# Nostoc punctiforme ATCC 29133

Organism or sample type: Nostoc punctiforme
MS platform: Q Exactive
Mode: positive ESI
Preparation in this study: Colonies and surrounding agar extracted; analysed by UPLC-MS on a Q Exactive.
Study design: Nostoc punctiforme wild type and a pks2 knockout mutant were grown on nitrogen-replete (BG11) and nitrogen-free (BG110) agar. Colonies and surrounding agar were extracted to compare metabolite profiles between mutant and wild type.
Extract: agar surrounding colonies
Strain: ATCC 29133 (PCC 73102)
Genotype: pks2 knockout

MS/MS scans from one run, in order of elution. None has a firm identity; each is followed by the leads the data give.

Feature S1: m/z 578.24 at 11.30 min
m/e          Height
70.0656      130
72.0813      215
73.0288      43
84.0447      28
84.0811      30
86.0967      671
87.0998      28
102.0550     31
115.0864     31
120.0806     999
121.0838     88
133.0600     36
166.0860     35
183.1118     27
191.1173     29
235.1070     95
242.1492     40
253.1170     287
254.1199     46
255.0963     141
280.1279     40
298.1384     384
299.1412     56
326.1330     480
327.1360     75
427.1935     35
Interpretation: By mass alone: 120.0806 C8H10N+, 86.0967 C5H12N+, 72.0813 C4H10N+, 70.0656 C4H8N+. No formula scored well. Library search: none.

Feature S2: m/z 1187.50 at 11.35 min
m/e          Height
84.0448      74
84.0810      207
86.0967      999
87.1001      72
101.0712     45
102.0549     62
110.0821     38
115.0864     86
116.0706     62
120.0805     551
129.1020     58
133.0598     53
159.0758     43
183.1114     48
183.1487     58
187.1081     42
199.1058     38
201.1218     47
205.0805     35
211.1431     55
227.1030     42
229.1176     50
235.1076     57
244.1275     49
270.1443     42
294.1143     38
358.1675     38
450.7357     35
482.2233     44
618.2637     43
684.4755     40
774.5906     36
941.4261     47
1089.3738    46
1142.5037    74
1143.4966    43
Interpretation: By mass alone: 120.0805 C8H10N+, 116.0706 C5H10NO2+, 115.0864 C5H11N2O+, 102.0549 C4H8NO2+, 86.0967 C5H12N+, 84.0810 C5H10N+, 84.0448 C4H6NO+. No formula scored well. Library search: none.

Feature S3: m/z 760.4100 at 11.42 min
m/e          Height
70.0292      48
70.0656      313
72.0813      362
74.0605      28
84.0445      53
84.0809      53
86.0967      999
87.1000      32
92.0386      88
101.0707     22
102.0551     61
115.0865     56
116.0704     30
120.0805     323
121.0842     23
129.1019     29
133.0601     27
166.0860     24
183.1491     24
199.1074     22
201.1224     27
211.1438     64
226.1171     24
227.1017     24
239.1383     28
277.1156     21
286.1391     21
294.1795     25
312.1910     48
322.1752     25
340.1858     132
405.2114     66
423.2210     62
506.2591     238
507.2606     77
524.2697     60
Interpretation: By mass alone: 120.0805 C8H10N+, 115.0865 C5H11N2O+, 102.0551 C4H8NO2+, 86.0967 C5H12N+, 84.0809 C5H10N+, 84.0445 C4H6NO+, 72.0813 C4H10N+, 70.0656 C4H8N+. No formula scored well. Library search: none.

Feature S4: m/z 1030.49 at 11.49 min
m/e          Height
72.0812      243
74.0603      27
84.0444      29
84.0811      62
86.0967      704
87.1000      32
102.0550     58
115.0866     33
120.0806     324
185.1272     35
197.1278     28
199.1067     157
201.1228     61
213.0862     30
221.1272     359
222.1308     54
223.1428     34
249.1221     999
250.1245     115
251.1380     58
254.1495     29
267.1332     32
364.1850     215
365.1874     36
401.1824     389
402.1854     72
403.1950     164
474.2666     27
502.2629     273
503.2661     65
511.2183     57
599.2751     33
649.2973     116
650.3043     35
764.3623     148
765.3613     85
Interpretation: By mass alone: 120.0806 C8H10N+, 102.0550 C4H8NO2+, 86.0967 C5H12N+, 84.0811 C5H10N+, 72.0812 C4H10N+. No formula scored well. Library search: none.

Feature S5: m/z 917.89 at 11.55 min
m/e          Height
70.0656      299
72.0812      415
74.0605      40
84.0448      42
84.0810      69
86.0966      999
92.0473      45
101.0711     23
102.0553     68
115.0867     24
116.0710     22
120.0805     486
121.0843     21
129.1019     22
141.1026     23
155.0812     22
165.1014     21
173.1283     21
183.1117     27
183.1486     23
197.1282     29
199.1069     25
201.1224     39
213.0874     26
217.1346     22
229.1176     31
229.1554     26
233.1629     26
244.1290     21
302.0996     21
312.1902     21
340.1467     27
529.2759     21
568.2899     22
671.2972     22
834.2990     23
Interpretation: By mass alone: 120.0805 C8H10N+, 102.0553 C4H8NO2+, 86.0966 C5H12N+, 84.0810 C5H10N+, 72.0812 C4H10N+, 70.0656 C4H8N+. No formula scored well. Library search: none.

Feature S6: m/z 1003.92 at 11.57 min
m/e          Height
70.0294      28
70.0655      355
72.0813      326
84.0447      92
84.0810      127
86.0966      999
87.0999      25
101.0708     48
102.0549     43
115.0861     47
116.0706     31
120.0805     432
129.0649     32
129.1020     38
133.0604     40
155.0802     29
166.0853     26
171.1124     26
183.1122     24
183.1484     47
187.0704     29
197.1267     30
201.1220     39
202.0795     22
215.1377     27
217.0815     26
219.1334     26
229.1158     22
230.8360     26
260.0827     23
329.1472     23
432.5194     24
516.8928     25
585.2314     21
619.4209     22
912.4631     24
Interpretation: By mass alone: 120.0805 C8H10N+, 86.0966 C5H12N+, 84.0810 C5H10N+, 84.0447 C4H6NO+, 72.0813 C4H10N+, 70.0655 C4H8N+. No formula scored well. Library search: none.

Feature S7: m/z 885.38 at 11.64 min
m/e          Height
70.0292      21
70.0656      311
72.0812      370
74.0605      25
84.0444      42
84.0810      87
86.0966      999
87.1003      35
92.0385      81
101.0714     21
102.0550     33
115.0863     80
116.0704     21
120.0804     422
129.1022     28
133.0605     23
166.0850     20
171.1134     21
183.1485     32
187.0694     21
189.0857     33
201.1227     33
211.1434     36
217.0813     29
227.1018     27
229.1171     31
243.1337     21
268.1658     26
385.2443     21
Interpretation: By mass alone: 120.0804 C8H10N+, 115.0863 C5H11N2O+, 86.0966 C5H12N+, 84.0810 C5H10N+, 72.0812 C4H10N+, 70.0656 C4H8N+. No formula scored well. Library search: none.

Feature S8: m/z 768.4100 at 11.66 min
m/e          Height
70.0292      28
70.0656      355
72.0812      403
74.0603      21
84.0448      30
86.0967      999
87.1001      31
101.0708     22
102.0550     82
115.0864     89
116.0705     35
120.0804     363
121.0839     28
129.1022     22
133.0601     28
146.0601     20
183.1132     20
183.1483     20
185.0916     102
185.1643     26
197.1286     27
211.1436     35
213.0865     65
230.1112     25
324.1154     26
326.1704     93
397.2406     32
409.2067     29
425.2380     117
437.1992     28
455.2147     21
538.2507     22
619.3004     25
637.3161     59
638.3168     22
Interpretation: By mass alone: 120.0804 C8H10N+, 115.0864 C5H11N2O+, 102.0550 C4H8NO2+, 86.0967 C5H12N+, 72.0812 C4H10N+, 70.0656 C4H8N+. No formula scored well. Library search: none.

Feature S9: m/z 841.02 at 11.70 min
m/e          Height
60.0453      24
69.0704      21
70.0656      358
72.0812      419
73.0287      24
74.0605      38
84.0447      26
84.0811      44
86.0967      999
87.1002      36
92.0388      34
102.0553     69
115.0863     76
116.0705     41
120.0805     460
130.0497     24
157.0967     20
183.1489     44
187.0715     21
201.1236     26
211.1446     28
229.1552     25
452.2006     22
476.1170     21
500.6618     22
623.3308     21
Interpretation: By mass alone: 120.0805 C8H10N+, 115.0863 C5H11N2O+, 102.0553 C4H8NO2+, 86.0967 C5H12N+, 72.0812 C4H10N+, 70.0656 C4H8N+. No formula scored well. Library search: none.

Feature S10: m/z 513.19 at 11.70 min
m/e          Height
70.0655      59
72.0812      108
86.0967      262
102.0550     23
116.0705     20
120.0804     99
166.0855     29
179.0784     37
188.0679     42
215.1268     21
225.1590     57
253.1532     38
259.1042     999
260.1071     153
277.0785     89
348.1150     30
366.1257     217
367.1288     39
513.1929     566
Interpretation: By mass alone: 120.0804 C8H10N+, 86.0967 C5H12N+, 72.0812 C4H10N+, 70.0655 C4H8N+. No formula scored well. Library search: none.

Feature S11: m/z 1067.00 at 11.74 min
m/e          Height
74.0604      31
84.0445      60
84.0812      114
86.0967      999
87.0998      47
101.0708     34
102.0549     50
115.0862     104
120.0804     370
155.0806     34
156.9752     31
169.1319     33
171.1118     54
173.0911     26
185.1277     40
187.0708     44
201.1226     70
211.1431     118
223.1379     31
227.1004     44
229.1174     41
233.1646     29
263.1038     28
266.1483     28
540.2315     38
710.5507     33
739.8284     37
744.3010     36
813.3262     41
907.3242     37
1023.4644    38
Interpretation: By mass alone: 120.0804 C8H10N+, 115.0862 C5H11N2O+, 102.0549 C4H8NO2+, 86.0967 C5H12N+, 84.0812 C5H10N+, 84.0445 C4H6NO+. No formula scored well. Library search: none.

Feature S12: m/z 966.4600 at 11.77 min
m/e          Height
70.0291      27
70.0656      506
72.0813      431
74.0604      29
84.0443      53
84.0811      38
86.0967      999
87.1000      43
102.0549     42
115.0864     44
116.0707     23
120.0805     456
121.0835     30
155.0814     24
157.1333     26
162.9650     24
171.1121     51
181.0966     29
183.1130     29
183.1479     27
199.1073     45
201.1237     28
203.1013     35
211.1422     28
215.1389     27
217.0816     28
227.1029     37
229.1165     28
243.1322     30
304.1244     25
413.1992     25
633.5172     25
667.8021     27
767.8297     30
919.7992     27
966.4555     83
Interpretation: By mass alone: 120.0805 C8H10N+, 86.0967 C5H12N+, 84.0443 C4H6NO+, 72.0813 C4H10N+, 70.0656 C4H8N+. No formula scored well. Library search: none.

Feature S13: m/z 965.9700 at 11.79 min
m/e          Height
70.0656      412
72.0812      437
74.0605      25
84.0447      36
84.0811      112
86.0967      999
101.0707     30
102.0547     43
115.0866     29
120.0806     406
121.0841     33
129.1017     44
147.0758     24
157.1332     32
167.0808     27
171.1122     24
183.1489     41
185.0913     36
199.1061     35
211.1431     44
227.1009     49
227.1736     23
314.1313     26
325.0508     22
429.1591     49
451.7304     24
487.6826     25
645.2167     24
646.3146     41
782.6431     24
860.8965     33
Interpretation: By mass alone: 120.0806 C8H10N+, 86.0967 C5H12N+, 84.0811 C5H10N+, 72.0812 C4H10N+, 70.0656 C4H8N+. No formula scored well. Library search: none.

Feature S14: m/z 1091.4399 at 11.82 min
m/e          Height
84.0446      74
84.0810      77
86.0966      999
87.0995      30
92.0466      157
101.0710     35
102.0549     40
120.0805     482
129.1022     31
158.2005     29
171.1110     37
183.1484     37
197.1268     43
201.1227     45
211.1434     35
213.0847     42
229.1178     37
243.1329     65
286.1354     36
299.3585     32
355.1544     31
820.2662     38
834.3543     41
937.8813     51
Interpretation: By mass alone: 120.0805 C8H10N+, 86.0966 C5H12N+, 84.0810 C5H10N+, 84.0446 C4H6NO+. No formula scored well. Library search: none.

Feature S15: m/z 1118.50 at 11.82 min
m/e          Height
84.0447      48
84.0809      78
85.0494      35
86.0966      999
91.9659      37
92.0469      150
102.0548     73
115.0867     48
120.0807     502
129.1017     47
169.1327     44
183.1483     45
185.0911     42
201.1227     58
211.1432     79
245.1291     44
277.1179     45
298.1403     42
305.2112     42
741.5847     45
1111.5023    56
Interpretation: By mass alone: 120.0807 C8H10N+, 102.0548 C4H8NO2+, 86.0966 C5H12N+, 84.0809 C5H10N+. No formula scored well. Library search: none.

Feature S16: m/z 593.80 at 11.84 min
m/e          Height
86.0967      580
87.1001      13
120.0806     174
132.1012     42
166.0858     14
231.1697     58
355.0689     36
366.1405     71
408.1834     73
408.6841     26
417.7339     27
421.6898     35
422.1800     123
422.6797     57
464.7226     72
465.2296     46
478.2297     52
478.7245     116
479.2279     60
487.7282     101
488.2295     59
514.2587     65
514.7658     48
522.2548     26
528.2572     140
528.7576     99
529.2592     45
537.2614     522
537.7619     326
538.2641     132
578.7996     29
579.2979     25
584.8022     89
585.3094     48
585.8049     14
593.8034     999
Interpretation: By mass alone: 120.0806 C8H10N+, 86.0967 C5H12N+. No formula scored well. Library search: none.
